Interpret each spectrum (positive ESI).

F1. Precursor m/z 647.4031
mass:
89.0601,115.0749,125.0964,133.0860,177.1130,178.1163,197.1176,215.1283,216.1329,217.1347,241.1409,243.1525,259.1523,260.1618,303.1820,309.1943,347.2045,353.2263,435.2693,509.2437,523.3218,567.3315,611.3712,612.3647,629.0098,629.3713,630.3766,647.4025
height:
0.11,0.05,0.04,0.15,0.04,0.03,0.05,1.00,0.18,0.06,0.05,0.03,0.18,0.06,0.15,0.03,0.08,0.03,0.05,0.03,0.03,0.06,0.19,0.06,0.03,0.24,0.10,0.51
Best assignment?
By mass alone: 89.0601 C4H9O2+. Tentative formulas, best first: C34H55N4O8+, score 0.16. Observed at 3.9 min.

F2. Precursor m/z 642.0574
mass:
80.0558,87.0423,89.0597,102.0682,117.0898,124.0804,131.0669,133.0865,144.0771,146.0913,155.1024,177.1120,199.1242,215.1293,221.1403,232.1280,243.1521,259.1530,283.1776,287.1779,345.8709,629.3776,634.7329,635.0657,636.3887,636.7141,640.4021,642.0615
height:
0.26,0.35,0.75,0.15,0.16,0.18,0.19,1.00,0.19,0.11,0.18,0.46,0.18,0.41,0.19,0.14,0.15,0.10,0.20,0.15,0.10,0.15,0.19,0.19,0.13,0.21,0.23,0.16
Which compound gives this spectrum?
By mass alone: 89.0597 C4H9O2+. Possible markers: 89.0597 (polyethylene glycol unit). Observed at 3.9 min.

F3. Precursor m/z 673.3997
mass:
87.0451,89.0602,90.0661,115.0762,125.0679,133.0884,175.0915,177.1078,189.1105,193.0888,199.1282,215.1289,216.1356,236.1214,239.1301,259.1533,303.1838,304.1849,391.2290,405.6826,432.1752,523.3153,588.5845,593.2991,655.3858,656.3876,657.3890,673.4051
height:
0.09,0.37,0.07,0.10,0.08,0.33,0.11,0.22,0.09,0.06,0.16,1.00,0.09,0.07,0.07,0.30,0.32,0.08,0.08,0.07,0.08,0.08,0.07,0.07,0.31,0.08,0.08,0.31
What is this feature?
Ion formula probably C31H61O15+. A better scan would help confirm this. Confidence 0.74. Observed at 3.9 min.

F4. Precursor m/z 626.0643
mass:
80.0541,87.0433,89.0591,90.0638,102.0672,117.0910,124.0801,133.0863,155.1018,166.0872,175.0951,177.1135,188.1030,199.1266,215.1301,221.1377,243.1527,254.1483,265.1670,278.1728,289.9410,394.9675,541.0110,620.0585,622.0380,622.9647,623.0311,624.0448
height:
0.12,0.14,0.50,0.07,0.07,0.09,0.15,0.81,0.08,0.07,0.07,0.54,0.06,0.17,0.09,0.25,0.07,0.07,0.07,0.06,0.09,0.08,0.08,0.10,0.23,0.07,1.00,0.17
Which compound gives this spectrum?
By mass alone: 166.0872 C9H12NO2+, 89.0591 C4H9O2+, 87.0433 C4H7O2+. Possible markers: 89.0591 (polyethylene glycol unit). Observed at 3.9 min.

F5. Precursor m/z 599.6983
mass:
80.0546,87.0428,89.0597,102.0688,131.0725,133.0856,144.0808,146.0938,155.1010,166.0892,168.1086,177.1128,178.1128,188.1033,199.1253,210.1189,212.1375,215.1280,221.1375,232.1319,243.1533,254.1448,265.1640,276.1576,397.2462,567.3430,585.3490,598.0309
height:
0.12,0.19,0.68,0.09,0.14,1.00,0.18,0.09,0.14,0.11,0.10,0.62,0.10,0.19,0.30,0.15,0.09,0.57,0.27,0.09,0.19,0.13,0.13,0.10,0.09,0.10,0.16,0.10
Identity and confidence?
By mass alone: 144.0808 C10H10N+, 89.0597 C4H9O2+. Possible markers: 89.0597 (polyethylene glycol unit). Observed at 3.9 min.

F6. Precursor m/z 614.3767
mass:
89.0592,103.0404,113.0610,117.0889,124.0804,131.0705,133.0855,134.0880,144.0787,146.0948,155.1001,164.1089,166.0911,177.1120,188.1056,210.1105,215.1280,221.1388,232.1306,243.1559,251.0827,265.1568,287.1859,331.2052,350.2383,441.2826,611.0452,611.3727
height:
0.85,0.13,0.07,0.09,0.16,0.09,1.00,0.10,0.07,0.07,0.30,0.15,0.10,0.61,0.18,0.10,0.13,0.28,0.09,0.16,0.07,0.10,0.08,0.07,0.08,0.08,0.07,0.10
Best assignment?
By mass alone: 89.0592 C4H9O2+. Possible markers: 89.0592 (polyethylene glycol unit). Observed at 3.9 min.

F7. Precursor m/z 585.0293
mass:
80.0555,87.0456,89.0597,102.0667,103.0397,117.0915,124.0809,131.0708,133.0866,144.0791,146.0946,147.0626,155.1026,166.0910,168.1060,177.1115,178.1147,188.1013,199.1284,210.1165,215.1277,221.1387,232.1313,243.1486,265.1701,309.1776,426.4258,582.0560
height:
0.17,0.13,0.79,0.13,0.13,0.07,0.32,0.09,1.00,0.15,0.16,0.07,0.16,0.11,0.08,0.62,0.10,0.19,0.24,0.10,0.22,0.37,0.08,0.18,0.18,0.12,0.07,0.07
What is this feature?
By mass alone: 131.0708 C6H11O3+, 117.0915 C6H13O2+, 103.0397 C4H7O3+, 89.0597 C4H9O2+. Possible markers: 89.0597 (polyethylene glycol unit). Observed at 3.9 min.

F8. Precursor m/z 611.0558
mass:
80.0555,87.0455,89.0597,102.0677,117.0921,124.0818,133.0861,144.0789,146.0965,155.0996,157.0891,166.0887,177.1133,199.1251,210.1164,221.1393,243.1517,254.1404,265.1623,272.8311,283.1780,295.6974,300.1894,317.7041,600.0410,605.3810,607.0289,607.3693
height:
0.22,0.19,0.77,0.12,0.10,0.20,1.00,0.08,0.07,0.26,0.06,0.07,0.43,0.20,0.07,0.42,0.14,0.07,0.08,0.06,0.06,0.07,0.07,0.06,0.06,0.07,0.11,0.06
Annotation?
Ion formula probably C25H23BrF3N4O4S+. A better scan would help confirm this. Confidence 0.85. Observed at 3.9 min.
Chance of each structure for C25H22BrF3N4O4S [M+H]+: 0.17 Saprisartan, CCc1nc(C2CC2)c(C(N)=O)n1Cc1ccc2oc(-c3ccccc3NS(=O)(=O)C(F)(F)F)c(Br)c2c1; 0.83 not listed

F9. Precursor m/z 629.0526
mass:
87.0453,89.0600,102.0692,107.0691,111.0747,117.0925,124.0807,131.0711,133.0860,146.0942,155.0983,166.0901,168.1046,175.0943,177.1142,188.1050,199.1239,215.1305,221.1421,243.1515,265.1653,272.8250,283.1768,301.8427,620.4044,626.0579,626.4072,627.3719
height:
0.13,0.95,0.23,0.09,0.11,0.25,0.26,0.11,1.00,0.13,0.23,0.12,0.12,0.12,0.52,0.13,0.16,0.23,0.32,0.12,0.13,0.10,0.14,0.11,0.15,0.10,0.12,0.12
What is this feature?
By mass alone: 131.0711 C6H11O3+, 89.0600 C4H9O2+. Possible markers: 89.0600 (polyethylene glycol unit). Observed at 3.9 min.

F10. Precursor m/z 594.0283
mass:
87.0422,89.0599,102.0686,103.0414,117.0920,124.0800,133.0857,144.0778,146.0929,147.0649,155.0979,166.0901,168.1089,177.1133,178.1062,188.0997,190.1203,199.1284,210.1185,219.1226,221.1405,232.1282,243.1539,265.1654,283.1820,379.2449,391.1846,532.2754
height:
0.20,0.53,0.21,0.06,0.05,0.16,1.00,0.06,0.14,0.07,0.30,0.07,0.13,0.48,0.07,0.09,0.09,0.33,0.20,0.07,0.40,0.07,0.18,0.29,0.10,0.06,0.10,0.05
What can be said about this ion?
Ion formula probably C25H20BrF3N3O4S+. This ion alone may not settle the call. Confidence 0.62. Observed at 3.9 min.

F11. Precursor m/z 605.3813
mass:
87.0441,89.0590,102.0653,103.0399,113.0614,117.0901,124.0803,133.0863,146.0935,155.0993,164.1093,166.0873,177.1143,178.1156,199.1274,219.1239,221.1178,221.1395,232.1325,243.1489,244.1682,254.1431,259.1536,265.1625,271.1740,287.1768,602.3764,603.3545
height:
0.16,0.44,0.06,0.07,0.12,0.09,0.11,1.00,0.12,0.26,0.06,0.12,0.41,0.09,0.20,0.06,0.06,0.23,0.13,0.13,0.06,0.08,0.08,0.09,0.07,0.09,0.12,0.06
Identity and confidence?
Ion formula probably C38H53O6+. A better scan would help confirm this. Confidence 0.79. Observed at 3.9 min.
Chance of each structure for C19H26O3 [2M+H]+: 0.30 4-Androsten-11beta-ol-3,17-dione, CC12CC(O)C3C(CCC4=CC(=O)CCC43C)C1CCC2=O; 0.14 7alpha-Hydroxyandrost-4-ene-3,17-dione, CC12CCC3C(C(O)CC4=CC(=O)CCC43C)C1CCC2=O; 0.07 9alpha-hydroxy-androst-4-ene-3,17-dione, CC12CCC3(O)C(CCC4=CC(=O)CCC43C)C1CCC2=O; 0.05 6beta-hydroxyandrost-4-ene-3,17-dione, CC12CCC3C(CC(O)C4=CC(=O)CCC43C)C1CCC2=O; 0.44 not listed

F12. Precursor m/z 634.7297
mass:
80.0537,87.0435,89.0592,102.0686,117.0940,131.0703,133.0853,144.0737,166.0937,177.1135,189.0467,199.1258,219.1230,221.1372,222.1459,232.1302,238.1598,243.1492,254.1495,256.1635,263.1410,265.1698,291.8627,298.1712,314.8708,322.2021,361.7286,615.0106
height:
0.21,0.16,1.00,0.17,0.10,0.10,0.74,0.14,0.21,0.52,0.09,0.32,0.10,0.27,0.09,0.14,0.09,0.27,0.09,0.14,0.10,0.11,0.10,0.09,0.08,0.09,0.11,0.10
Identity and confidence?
By mass alone: 89.0592 C4H9O2+, 87.0435 C4H7O2+. Possible markers: 89.0592 (polyethylene glycol unit). Observed at 3.9 min.

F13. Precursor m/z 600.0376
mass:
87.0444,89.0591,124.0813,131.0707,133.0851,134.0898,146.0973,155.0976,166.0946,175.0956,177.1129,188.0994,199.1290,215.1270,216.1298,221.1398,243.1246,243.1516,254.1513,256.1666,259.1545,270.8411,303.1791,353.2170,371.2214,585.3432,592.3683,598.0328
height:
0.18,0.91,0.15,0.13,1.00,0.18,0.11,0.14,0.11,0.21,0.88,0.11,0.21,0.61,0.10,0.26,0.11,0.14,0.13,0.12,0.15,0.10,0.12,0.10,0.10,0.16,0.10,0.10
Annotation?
By mass alone: 146.0973 C10H12N+, 131.0707 C6H11O3+, 89.0591 C4H9O2+, 87.0444 C4H7O2+. Possible markers: 89.0591 (polyethylene glycol unit). Observed at 3.9 min.

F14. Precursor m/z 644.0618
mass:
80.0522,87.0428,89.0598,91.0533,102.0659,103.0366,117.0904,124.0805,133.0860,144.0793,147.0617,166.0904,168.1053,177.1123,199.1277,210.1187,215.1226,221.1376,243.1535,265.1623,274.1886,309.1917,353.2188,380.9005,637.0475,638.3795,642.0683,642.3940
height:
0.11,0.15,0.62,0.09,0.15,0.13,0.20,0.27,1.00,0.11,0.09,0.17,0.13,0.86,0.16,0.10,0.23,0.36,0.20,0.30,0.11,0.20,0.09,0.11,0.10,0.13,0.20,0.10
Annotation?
By mass alone: 102.0659 C3H8N3O+, 89.0598 C4H9O2+. Possible markers: 89.0598 (polyethylene glycol unit). Observed at 3.9 min.

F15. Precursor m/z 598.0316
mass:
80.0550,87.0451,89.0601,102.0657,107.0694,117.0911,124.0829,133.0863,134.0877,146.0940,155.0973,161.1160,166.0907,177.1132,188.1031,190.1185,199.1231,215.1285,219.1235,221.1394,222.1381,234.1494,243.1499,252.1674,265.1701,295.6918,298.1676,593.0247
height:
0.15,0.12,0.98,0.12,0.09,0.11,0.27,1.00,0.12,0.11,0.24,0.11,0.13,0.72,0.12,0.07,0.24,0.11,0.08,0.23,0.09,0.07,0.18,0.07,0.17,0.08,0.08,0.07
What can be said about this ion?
By mass alone: 107.0694 C4H11O3+, 102.0657 C3H8N3O+, 89.0601 C4H9O2+, 87.0451 C4H7O2+. Possible markers: 89.0601 (polyethylene glycol unit). Observed at 3.9 min.

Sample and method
Sample origin: Homo sapiens
Mass spectrometer: maXis impact HD
Extract: 90% ethanol-water
Method: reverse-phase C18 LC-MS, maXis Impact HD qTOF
Material: stool (fecal swab)
Data set: American Gut Phase 1 - Metabolomics
